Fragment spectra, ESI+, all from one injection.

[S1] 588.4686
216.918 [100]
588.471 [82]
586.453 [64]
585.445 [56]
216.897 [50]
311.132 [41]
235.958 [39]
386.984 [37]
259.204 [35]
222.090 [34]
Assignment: No annotation. It comes off at 9.8 min.

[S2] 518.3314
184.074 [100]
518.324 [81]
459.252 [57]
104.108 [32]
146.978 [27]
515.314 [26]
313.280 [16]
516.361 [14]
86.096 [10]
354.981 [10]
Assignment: Fragments with one fitting formula: 104.108 C5H14NO+, 86.096 C5H12N+. Often a marker: 104.108 (choline); isomers are possible. It comes off at 6.1 min.

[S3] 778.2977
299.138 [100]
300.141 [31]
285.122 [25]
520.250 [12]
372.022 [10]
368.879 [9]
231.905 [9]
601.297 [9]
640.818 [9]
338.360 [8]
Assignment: Best ion formula, uncertain: C39H45N4O13+. The selected precursor is its M+1 isotope peak. Confidence 0.60. It comes off at 4.2 min.

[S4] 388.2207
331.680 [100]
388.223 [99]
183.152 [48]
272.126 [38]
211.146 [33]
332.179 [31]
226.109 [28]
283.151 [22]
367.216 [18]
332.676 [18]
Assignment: No confident match or formula. It comes off at 2.0 min.

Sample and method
Species: Homo sapiens
MS platform: impact
Material: feces
Clinical group: healthy
Extract: ethanol-water (9:1)
Method: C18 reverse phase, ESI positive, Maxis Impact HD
Time: day 0
Project: Malawi Legume Study
